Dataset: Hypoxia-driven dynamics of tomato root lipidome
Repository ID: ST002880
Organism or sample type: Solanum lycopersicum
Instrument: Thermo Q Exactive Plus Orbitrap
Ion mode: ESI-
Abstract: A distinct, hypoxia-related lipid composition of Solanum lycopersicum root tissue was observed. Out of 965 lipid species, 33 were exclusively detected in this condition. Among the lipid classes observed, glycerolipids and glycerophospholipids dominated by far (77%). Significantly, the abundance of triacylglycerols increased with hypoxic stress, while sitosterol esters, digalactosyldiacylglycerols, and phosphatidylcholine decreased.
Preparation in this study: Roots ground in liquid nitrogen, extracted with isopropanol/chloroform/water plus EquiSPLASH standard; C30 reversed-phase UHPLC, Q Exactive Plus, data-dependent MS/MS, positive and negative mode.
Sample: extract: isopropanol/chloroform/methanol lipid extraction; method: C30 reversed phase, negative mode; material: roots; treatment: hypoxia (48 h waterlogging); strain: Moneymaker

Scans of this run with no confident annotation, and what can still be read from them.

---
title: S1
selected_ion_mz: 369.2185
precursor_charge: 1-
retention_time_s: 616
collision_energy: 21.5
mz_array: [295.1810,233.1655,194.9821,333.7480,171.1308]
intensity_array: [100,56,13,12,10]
assignment: ["C19H23N2O- (loss of C3H6O2)","C14H21N2O- (loss of C8H8O2)",null,null,null]
Interpretation: Ion formula probably C22H29N2O3-.

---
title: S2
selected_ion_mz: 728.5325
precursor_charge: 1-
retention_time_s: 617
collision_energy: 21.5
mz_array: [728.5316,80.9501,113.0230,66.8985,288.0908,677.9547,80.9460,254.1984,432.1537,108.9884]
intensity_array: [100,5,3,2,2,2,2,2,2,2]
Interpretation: Ion formula probably C40H74NO10-. A better scan would help confirm this.

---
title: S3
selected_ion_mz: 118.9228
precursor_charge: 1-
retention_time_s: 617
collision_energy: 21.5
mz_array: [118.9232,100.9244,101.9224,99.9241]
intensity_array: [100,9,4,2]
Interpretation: Reads as inorganic or metal-containing ion. The spectrum may be mixed.

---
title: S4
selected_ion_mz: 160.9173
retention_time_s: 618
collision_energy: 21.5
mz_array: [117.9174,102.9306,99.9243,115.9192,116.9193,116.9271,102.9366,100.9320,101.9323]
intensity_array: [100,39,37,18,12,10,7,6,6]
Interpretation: Reads as inorganic or metal-containing ion. The spectrum may be mixed.

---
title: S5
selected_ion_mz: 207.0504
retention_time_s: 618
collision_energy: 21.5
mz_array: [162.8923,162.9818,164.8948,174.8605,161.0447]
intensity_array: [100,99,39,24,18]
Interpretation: Reads as inorganic or metal-containing ion. The spectrum may be mixed.

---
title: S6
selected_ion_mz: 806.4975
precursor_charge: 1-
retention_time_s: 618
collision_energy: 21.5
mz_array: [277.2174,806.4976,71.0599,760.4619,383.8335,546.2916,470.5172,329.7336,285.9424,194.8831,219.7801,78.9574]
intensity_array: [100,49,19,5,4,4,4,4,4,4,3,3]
assignment: ["C18H29O2-","C42H74NNaO10P- (precursor)",null,null,null,null,null,null,null,null,null,null]
Interpretation: Ion formula probably C42H74NNaO10P-. This ion alone may not settle the call.

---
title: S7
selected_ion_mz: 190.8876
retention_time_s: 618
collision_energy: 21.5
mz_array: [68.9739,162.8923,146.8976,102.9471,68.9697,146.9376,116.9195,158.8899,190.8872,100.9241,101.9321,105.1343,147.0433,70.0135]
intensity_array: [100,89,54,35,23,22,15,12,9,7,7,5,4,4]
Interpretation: Reads as inorganic or metal-containing ion. The spectrum may be mixed.

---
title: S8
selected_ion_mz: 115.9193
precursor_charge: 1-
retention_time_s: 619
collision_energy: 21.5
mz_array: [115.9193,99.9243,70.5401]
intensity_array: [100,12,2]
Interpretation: Reads as inorganic or metal-containing ion. A better scan would help confirm this.

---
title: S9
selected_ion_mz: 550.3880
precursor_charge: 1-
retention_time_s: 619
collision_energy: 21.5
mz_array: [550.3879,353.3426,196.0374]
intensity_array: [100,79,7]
assignment: ["C28H57NO7P- (precursor)","C23H45O2- (loss of C5H12NO5P)","C5H11NO5P-"]
Interpretation: A weak lead: LPE 23:0, C28H58NO7P, [M-H]-.

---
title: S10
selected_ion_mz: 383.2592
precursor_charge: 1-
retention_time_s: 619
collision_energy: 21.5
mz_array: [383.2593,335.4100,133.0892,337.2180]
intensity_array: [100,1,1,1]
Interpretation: Ion formula probably C25H35O3-. A better scan would help confirm this.

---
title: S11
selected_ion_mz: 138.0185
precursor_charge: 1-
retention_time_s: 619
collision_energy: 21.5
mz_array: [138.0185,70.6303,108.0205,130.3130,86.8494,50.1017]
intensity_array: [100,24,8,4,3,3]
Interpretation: Reads as inorganic or metal-containing ion. A better scan would help confirm this.

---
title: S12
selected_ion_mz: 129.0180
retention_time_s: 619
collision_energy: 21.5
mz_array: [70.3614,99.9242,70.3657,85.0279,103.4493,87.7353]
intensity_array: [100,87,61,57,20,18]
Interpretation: Reads as inorganic or metal-containing ion. A better scan would help confirm this. The spectrum may be mixed.

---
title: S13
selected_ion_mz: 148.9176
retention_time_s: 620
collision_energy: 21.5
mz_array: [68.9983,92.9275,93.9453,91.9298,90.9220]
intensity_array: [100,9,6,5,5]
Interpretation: Reads as inorganic or metal-containing ion. A better scan would help confirm this.

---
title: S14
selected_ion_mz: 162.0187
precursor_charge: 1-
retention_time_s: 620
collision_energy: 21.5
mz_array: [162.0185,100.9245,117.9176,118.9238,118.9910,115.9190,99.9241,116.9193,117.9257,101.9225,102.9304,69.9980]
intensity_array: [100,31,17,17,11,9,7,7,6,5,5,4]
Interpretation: Reads as inorganic or metal-containing ion. The spectrum may be mixed.

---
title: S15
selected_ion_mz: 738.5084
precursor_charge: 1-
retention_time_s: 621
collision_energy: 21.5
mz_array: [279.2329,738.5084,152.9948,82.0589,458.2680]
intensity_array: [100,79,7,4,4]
assignment: ["C18H31O2-","C41H73NO8P- (precursor)",null,null,null]
Interpretation: C41H73NO8P-; most likely C41H74NO8P as [M-H]-. No structure assigned.
Structure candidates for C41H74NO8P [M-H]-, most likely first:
- LNAPE 18:2/N-18:2, CCCCCC=CCC=CCCCCCCCC(=O)NCCOP(=O)(O)OCC(O)COC(=O)CCCCCCCC=CCC=CCCCCC 30%
- not listed 70%

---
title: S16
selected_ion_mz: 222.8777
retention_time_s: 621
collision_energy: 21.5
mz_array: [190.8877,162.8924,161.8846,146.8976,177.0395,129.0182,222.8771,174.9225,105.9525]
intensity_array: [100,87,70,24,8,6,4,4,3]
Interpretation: Reads as inorganic or metal-containing ion.

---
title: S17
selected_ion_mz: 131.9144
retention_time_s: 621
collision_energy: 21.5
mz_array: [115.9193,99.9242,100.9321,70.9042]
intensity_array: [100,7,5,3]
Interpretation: Reads as inorganic or metal-containing ion. A better scan would help confirm this.

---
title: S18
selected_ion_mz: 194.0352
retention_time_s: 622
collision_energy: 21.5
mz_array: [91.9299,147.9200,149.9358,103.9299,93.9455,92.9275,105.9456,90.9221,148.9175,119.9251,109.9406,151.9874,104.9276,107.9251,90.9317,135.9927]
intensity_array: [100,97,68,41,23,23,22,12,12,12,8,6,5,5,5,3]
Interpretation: Reads as inorganic or metal-containing ion. The spectrum may be mixed.

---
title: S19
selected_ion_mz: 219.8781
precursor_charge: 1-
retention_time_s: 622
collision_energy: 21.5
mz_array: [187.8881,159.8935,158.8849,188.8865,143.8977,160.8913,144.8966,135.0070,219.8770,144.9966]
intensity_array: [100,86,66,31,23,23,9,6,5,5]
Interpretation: Reads as inorganic or metal-containing ion.
